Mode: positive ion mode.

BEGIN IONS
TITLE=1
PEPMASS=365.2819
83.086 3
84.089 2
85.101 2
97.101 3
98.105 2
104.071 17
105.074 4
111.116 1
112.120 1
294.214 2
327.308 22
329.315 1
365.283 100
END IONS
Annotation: Small ions: 104.071 C4H10NO2+, 97.101 C7H13+, 85.101 C6H13+, 83.086 C6H11+. Eluted at 310 s.

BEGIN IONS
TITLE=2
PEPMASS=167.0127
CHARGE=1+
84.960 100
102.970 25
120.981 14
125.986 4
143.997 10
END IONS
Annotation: Reads as inorganic or metal-containing ion. Eluted at 313 s.

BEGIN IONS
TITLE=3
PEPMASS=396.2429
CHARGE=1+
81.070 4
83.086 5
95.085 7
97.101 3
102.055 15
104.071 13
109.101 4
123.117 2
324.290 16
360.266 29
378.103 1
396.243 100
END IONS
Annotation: Precursor loses HCl to 360.266. Small ions: 123.117 C9H15+, 109.101 C8H13+, 104.071 C4H10NO2+, 102.055 C4H8NO2+, 97.101 C7H13+, 95.085 C7H11+, 83.086 C6H11+, 81.070 C6H9+. Eluted at 309 s.

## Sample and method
Species: Homo sapiens
Acquired on: Q Exactive
Preparation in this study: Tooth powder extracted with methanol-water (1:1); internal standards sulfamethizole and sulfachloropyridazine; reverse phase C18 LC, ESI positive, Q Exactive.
Material: tooth powder
Clinical group: no disease reported
Extract: methanol-water (1:1)
Method: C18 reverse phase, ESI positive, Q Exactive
Project: phase2 1000 teeth
